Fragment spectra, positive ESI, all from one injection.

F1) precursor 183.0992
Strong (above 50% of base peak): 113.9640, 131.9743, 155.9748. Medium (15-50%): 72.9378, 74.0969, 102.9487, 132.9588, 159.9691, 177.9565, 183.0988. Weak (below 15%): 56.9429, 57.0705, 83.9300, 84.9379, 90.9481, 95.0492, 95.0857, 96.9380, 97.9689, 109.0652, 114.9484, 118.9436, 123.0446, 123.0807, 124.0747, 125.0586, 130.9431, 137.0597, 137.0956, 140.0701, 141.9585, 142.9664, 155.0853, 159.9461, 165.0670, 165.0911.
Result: Likely inorganic or metal-containing ion. (p = 0.80). Elutes at 108 s.

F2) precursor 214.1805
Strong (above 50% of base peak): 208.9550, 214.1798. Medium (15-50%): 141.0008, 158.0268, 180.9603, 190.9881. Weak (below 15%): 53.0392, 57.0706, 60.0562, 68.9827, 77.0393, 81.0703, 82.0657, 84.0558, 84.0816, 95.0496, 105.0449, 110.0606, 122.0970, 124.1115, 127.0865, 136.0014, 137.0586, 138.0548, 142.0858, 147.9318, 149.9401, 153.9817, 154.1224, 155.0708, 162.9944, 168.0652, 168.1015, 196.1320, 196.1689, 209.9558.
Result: Best ion formula, uncertain: C12H24NO2+. Another ion of the same compound would help confirm this. Elutes at 56 s.

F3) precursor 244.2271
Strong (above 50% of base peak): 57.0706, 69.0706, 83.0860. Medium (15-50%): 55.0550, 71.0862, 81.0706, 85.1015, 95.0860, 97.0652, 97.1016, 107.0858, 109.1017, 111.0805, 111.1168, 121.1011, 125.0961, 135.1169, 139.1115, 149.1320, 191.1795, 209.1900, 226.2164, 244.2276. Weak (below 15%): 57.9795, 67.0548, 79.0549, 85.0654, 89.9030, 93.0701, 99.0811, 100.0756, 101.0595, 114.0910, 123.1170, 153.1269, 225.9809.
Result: C14H30NO2+; most likely C14H29NO2 as [M+H]+. No structure assigned. Class: Fatty Acyls. (p = 0.82). Elutes at 463 s.
Assigned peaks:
- 55.0550 C4H7+
- 57.0706 C4H9+
- 67.0548 C5H7+
- 69.0706 C5H9+
- 71.0862 C5H11+
- 79.0549 C6H7+
- 81.0706 C6H9+
- 83.0860 C6H11+
- 85.0654 C5H9O+
- 85.1015 C6H13+
- 93.0701 C7H9+
- 95.0860 C7H11+
- 97.0652 C6H9O+
- 97.1016 C7H13+
- 99.0811 C6H11O+
- 100.0756 C5H10NO+
- 101.0595 C5H9O2+
- 107.0858 C8H11+
- 109.1017 C8H13+
- 111.0805 C7H11O+
- 111.1168 C8H15+
- 114.0910 C6H12NO+
- 121.1011 C9H13+
- 123.1170 C9H15+
- 125.0961 C8H13O+
- 149.1320 C11H17+ loss of C3H13NO2
- 191.1795 C14H23+ loss of 2 H2O + NH3
- 209.1900 C14H25O+ loss of H2O + NH3
- 226.2164 C14H28NO+ loss of H2O
- 244.2276 C14H30NO2+ precursor

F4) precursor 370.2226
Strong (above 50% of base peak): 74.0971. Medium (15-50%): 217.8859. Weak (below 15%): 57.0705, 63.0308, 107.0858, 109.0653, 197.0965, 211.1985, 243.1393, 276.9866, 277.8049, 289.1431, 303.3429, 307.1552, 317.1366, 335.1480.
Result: Best ion formula, uncertain: C19H32NO6+. (p = 0.58). Elutes at 304 s.
Assigned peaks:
- 57.0705 C4H9+

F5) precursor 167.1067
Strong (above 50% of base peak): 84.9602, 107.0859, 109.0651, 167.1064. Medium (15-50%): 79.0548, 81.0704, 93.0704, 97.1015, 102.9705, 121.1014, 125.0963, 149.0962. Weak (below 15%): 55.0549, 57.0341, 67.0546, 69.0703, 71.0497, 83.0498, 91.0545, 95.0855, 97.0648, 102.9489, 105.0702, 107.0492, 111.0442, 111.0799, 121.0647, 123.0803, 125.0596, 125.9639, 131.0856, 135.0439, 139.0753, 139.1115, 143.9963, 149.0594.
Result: Composition C10H15O2+; not identified further. (p = 1.00). Elutes at 304 s.
Assigned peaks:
- 55.0549 C4H7+
- 57.0341 C3H5O+
- 67.0546 C5H7+
- 69.0703 C5H9+ loss of C5H6O2
- 71.0497 C4H7O+ loss of C6H8O
- 79.0548 C6H7+ loss of C4H8O2
- 81.0704 C6H9+ loss of C4H6O2
- 83.0498 C5H7O+ loss of C5H8O
- 91.0545 C7H7+ loss of C3H8O2
- 93.0704 C7H9+ loss of C3H6O2
- 95.0855 C7H11+ loss of C3H4O2
- 97.0648 C6H9O+ loss of C4H6O
- 97.1015 C7H13+ loss of C3H2O2
- 105.0702 C8H9+ loss of C2H6O2
- 107.0492 C7H7O+ loss of C3H8O
- 107.0859 C8H11+ loss of C2H4O2
- 109.0651 C7H9O+ loss of C3H6O
- 111.0442 C6H7O2+ loss of C4H8
- 111.0799 C7H11O+ loss of C3H4O
- 121.0647 C8H9O+ loss of C2H6O
- 121.1014 C9H13+ loss of CH2O2
- 123.0803 C8H11O+ loss of C2H4O
- 125.0596 C7H9O2+ loss of C3H6
- 125.0963 C8H13O+ loss of C2H2O
- 131.0856 C10H11+ loss of 2 H2O
- 139.0753 C8H11O2+ loss of C2H4
- 139.1115 C9H15O+ loss of CO
- 149.0962 C10H13O+ loss of H2O
- 167.1064 C10H15O2+ precursor

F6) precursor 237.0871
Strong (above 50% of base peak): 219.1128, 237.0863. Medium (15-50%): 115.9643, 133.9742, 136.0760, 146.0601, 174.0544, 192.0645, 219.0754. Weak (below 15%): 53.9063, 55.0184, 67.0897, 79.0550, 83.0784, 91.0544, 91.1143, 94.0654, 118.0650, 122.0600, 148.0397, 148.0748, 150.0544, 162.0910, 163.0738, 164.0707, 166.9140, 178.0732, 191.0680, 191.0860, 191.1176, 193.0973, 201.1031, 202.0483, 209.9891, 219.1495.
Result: Best ion formula, uncertain: C11H13N2O4+. Elutes at 76 s.

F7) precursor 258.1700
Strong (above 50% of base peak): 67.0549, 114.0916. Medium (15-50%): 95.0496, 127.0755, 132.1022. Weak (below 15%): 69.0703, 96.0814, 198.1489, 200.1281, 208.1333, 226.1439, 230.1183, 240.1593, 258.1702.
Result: C13H24NO4+; most likely C13H23NO4 as [M+H]+. No structure assigned. Class: Fatty Acyls. (p = 0.88). Elutes at 252 s.
Assigned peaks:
- 67.0549 C5H7+
- 69.0703 C5H9+
- 95.0496 C6H7O+
- 96.0814 C6H10N+
- 114.0916 C6H12NO+
- 127.0755 C7H11O2+
- 132.1022 C6H14NO2+
- 240.1593 C13H22NO3+ loss of H2O
- 258.1702 C13H24NO4+ precursor

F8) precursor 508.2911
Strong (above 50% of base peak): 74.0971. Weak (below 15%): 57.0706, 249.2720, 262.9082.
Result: Small ions: 74.0971 C4H12N+. Tentative formulas, best first: C27H42NO8+, score 0.40. Elutes at 355 s.

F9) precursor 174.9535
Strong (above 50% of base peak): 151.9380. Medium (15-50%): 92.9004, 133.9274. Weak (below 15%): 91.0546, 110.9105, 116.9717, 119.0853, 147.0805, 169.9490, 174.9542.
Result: Likely inorganic or metal-containing ion. (p = 0.80). Elutes at 206 s.

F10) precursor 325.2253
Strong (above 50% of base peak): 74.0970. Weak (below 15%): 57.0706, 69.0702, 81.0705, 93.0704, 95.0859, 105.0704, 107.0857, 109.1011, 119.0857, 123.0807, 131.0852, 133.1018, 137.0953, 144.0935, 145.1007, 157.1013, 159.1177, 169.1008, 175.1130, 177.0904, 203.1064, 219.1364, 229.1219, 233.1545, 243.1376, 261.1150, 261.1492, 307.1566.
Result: Small ions: 157.1013 C12H13+, 133.1018 C10H13+, 123.0807 C8H11O+, 119.0857 C9H11+, 109.1011 C8H13+, 107.0857 C8H11+, 105.0704 C8H9+, 93.0704 C7H9+, 81.0705 C6H9+, 74.0970 C4H12N+. Elutes at 344 s.

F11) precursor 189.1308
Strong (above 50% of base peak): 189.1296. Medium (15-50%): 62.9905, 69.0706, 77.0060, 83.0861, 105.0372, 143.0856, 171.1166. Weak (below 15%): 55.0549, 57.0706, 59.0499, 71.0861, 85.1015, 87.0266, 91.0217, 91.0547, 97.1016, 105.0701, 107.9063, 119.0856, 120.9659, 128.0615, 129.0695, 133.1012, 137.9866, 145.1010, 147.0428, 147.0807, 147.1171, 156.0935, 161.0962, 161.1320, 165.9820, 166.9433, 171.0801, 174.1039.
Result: Tentative formulas, best first: C10H21OS+, score 0.59. Top candidate: [M+H]+ of C10H20OS. Assuming C10H21OS+: main product ions: 105.0372 C4H9OS+, 97.1016 C7H13+, 91.0217 C3H7OS+, 87.0266 C4H7S+, 85.1015 C6H13+, 83.0861 C6H11+, 77.0060 C2H5OS+, 71.0861 C5H11+, 69.0706 C5H9+, 62.9905 CH3OS+, 59.0499 C3H7O+, 57.0706 C4H9+, 55.0549 C4H7+. Elutes at 380 s.

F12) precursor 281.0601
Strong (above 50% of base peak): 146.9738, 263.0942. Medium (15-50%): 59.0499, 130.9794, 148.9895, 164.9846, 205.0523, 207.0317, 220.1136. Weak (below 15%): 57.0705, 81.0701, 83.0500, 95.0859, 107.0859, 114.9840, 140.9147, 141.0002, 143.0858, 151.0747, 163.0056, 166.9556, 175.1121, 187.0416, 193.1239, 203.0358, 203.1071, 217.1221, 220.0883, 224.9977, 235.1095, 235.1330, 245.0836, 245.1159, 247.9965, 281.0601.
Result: Losses from the precursor: HCl to 245.0836, C4H8 to 224.9977. Small ions: 107.0859 C8H11+, 95.0859 C7H11+, 81.0701 C6H9+. Elutes at 358 s.

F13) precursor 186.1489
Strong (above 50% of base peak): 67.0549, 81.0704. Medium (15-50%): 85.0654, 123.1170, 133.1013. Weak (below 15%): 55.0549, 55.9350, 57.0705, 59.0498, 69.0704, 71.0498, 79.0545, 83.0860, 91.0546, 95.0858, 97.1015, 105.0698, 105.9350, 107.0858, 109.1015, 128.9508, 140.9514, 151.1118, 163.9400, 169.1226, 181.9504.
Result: C10H20NO2+; most likely C10H16O2 as [M+NH4]+. No structure assigned. (p = 0.78). Elutes at 360 s.
Assigned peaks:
- 55.0549 C4H7+
- 67.0549 C5H7+
- 71.0498 C4H7O+
- 81.0704 C6H9+
- 83.0860 C6H11+
- 85.0654 C5H9O+
- 91.0546 C7H7+ loss of C3H13NO2
- 107.0858 C8H11+ loss of C2H9NO2
- 109.1015 C8H13+ loss of C2H7NO2
- 123.1170 C9H15+ loss of CH5NO2
- 133.1013 C10H13+ loss of 2 H2O + NH3
- 151.1118 C10H15O+ loss of H2O + NH3
- 169.1226 C10H17O2+ loss of NH3

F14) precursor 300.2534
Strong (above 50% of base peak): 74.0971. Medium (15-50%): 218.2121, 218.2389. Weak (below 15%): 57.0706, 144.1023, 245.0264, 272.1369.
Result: C17H34NO3+; most likely C17H33NO3 as [M+H]+. No structure assigned. (p = 0.71). Elutes at 354 s.
Assigned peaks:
- 57.0706 C4H9+
- 74.0971 C4H12N+
- 144.1023 C7H14NO2+
- 218.2121 C12H28NO2+ loss of C5H6O

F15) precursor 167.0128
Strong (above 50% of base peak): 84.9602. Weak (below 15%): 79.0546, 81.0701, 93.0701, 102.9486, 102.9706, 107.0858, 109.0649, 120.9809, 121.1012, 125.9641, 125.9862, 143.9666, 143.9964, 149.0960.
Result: Reads as calcium adduct ion (CaC5H7N2O2+). (p = 0.76). Elutes at 449 s.

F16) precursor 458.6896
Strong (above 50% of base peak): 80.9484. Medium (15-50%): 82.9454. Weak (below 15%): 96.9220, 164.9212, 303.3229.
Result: Likely inorganic or metal-containing ion. (p = 0.80). Elutes at 39 s.

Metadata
Source given for the study: environmental samples
Mass spectrometer: Q Exactive
Material: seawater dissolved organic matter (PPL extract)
Method: LC-MS/MS positive mode, Q Exactive
Setting: shipboard incubation experiment
Data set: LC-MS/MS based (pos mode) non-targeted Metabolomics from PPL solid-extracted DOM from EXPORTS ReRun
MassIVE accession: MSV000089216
